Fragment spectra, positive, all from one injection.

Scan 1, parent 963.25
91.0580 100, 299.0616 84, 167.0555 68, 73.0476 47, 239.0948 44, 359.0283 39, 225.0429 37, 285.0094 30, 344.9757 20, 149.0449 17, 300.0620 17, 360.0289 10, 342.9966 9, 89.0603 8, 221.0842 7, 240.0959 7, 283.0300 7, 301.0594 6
Reads as siloxane background ion. Confidence 0.95. It comes off at 52.3 min.

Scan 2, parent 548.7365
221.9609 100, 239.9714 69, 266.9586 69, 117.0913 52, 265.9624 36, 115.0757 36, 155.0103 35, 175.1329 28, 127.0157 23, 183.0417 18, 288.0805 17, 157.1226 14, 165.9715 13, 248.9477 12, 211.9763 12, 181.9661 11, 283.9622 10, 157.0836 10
Fragments with one fitting formula: 117.0913 C6H13O2+, 115.0757 C6H11O2+. It comes off at 52.3 min.

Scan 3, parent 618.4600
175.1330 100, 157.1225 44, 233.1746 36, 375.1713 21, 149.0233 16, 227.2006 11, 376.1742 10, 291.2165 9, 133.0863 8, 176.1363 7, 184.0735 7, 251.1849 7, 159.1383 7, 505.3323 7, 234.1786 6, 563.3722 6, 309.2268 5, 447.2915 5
Fragments with one fitting formula: 159.1383 C9H19O2+. It comes off at 52.4 min.

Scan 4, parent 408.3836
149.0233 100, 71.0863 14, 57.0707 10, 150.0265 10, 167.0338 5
Fragments with one fitting formula: 71.0863 C5H11+, 57.0707 C4H9+. It comes off at 52.5 min.

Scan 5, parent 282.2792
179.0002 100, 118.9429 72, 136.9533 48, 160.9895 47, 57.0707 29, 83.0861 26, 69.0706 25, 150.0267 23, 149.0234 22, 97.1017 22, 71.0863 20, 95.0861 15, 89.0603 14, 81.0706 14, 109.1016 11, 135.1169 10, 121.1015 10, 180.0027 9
Fragments with one fitting formula: 109.1016 C8H13+, 97.1017 C7H13+, 95.0861 C7H11+, 83.0861 C6H11+, 81.0706 C6H9+, 71.0863 C5H11+, 69.0706 C5H9+. It comes off at 52.5 min.

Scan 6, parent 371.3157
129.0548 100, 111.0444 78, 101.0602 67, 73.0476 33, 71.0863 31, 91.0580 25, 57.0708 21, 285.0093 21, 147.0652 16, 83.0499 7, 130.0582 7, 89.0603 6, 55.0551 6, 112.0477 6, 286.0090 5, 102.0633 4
Fragments with one fitting formula: 129.0548 C6H9O3+, 111.0444 C6H7O2+, 101.0602 C5H9O2+, 89.0603 C4H9O2+, 83.0499 C5H7O+, 71.0863 C5H11+, 55.0551 C4H7+. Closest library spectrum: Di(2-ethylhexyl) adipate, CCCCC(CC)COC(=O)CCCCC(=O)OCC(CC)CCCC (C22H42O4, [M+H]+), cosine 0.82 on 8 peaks; too weak to name it. It comes off at 52.5 min.

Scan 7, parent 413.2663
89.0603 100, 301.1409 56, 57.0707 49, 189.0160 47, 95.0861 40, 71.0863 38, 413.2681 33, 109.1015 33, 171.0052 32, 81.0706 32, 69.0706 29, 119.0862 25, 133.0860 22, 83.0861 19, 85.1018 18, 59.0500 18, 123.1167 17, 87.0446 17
Fragments with one fitting formula: 119.0862 C9H11+, 109.1015 C8H13+, 95.0861 C7H11+, 89.0603 C4H9O2+, 87.0446 C4H7O2+, 85.1018 C6H13+, 83.0861 C6H11+, 81.0706 C6H9+, 71.0863 C5H11+, 69.0706 C5H9+, 57.0707 C4H9+. Often a marker: 89.0603 (polyethylene glycol unit); isomers are possible. It comes off at 52.5 min.

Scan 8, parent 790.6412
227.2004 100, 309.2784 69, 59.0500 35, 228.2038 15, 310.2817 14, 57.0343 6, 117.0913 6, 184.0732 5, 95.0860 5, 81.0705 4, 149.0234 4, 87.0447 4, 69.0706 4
Fragments with one fitting formula: 117.0913 C6H13O2+, 59.0500 C3H7O+, 57.0343 C3H5O+. It comes off at 52.6 min.

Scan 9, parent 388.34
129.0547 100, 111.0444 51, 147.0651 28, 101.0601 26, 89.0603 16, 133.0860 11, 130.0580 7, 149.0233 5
Fragments with one fitting formula: 111.0444 C6H7O2+, 101.0601 C5H9O2+, 89.0603 C4H9O2+. Often a marker: 89.0603 (polyethylene glycol unit); isomers are possible. It comes off at 52.6 min.

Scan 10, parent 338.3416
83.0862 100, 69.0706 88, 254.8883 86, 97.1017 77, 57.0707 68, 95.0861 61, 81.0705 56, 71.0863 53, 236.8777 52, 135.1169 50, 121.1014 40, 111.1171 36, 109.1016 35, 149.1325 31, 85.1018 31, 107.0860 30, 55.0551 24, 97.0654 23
Fragments with one fitting formula: 121.1014 C9H13+, 111.1171 C8H15+, 109.1016 C8H13+, 107.0860 C8H11+, 97.1017 C7H13+, 97.0654 C6H9O+, 95.0861 C7H11+, 85.1018 C6H13+, 83.0862 C6H11+, 81.0705 C6H9+, 71.0863 C5H11+, 69.0706 C5H9+. It comes off at 52.6 min.

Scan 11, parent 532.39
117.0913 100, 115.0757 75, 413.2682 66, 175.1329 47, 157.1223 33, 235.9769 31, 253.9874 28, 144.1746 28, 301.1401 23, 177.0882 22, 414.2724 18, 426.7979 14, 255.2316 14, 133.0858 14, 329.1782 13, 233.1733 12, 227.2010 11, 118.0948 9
Fragments with one fitting formula: 117.0913 C6H13O2+, 115.0757 C6H11O2+. It comes off at 52.7 min.

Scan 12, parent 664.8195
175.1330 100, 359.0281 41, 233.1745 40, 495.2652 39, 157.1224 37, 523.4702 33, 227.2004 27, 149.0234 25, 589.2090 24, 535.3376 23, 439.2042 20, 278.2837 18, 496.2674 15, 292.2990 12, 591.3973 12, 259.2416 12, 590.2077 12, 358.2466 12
Unknown. It comes off at 52.7 min.

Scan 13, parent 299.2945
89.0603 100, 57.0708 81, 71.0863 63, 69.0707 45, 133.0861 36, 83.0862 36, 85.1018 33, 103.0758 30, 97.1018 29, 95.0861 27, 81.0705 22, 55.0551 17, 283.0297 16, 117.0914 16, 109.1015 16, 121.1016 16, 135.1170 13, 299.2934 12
Fragments with one fitting formula: 117.0914 C6H13O2+, 103.0758 C5H11O2+, 97.1018 C7H13+, 95.0861 C7H11+, 89.0603 C4H9O2+, 85.1018 C6H13+, 83.0862 C6H11+, 81.0705 C6H9+, 71.0863 C5H11+, 69.0707 C5H9+. Often a marker: 89.0603 (polyethylene glycol unit); isomers are possible. It comes off at 52.7 min.

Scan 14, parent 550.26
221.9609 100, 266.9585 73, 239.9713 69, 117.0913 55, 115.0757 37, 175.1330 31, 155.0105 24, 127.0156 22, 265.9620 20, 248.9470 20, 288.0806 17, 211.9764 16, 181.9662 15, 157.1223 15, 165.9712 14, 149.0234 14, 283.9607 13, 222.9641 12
Fragments with one fitting formula: 117.0913 C6H13O2+, 115.0757 C6H11O2+. It comes off at 52.7 min.

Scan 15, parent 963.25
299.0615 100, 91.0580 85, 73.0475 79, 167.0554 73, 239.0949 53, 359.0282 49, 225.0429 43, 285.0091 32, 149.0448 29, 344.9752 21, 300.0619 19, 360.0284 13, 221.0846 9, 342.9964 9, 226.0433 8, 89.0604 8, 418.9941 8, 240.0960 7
Reads as siloxane background ion. Confidence 0.95. It comes off at 52.7 min.

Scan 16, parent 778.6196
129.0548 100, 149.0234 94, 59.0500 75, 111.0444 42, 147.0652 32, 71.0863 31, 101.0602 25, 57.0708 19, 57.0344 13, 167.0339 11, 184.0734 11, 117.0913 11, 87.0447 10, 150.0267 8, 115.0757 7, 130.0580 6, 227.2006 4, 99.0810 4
Fragments with one fitting formula: 129.0548 C6H9O3+, 117.0913 C6H13O2+, 115.0757 C6H11O2+, 111.0444 C6H7O2+, 101.0602 C5H9O2+, 87.0447 C4H7O2+, 71.0863 C5H11+, 59.0500 C3H7O+. It comes off at 52.8 min.

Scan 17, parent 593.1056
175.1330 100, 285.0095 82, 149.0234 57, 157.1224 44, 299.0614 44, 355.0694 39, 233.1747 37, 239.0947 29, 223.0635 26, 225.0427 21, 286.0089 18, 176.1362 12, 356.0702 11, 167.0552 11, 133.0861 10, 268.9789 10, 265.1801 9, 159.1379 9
Reads as siloxane background ion. Confidence 0.95. It comes off at 52.8 min.

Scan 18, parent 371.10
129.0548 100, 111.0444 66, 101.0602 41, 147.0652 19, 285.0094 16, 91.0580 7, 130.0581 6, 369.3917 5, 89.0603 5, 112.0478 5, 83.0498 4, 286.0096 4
Fragments with one fitting formula: 129.0548 C6H9O3+, 111.0444 C6H7O2+, 101.0602 C5H9O2+, 89.0603 C4H9O2+. It comes off at 52.8 min.

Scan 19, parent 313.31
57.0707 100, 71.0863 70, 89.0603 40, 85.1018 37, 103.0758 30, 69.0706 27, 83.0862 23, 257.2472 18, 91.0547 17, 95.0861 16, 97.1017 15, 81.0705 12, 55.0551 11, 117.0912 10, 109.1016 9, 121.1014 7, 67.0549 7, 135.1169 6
Fragments with one fitting formula: 117.0912 C6H13O2+, 109.1016 C8H13+, 103.0758 C5H11O2+, 97.1017 C7H13+, 95.0861 C7H11+, 91.0547 C7H7+, 89.0603 C4H9O2+, 85.1018 C6H13+, 83.0862 C6H11+, 81.0705 C6H9+, 71.0863 C5H11+, 69.0706 C5H9+, 67.0549 C5H7+. Often a marker: 91.0547 (benzyl or tropylium), 89.0603 (polyethylene glycol unit); isomers are possible. It comes off at 52.8 min.

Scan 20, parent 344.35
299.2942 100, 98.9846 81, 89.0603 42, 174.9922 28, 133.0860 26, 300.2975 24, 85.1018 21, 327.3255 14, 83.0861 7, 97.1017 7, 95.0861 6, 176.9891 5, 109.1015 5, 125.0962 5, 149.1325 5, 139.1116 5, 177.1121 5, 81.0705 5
Fragments with one fitting formula: 125.0962 C8H13O+, 109.1015 C8H13+, 97.1017 C7H13+, 95.0861 C7H11+, 89.0603 C4H9O2+, 85.1018 C6H13+, 83.0861 C6H11+. Often a marker: 89.0603 (polyethylene glycol unit); isomers are possible. It comes off at 52.8 min.

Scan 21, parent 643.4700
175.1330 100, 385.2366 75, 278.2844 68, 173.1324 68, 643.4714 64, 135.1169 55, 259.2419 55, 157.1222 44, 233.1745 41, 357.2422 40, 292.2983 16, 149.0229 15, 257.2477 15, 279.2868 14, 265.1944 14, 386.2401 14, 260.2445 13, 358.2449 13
No annotation. It comes off at 52.8 min.

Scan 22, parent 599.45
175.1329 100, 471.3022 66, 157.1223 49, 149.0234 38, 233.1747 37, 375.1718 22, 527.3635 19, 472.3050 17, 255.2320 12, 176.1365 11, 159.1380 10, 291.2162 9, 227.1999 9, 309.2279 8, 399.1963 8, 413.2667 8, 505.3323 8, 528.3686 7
No confident match or formula. It comes off at 52.9 min.

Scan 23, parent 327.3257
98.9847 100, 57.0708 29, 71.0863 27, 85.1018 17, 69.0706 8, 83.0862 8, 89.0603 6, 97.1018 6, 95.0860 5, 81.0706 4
Fragments with one fitting formula: 97.1018 C7H13+, 89.0603 C4H9O2+, 85.1018 C6H13+, 83.0862 C6H11+, 71.0863 C5H11+, 69.0706 C5H9+. It comes off at 52.9 min.

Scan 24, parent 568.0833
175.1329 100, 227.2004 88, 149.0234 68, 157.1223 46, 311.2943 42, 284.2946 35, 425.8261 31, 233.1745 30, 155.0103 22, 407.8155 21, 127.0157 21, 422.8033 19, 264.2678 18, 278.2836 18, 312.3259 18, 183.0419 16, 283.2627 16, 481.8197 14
Unassigned. It comes off at 52.9 min.

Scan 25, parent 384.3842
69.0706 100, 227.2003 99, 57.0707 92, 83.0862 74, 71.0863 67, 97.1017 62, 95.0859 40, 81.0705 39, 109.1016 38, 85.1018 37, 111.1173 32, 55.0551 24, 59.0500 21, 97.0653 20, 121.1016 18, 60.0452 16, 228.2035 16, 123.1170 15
Fragments with one fitting formula: 123.1170 C9H15+, 121.1016 C9H13+, 111.1173 C8H15+, 109.1016 C8H13+, 97.1017 C7H13+, 97.0653 C6H9O+, 95.0859 C7H11+, 85.1018 C6H13+, 83.0862 C6H11+, 81.0705 C6H9+, 71.0863 C5H11+, 69.0706 C5H9+, 60.0452 C2H6NO+, 57.0707 C4H9+. It comes off at 52.9 min.

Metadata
Sample origin: Theonella swinhoei
Mass spectrometer: Q Exactive
Strain: yellow chemotype
Material: whole sponge
Title: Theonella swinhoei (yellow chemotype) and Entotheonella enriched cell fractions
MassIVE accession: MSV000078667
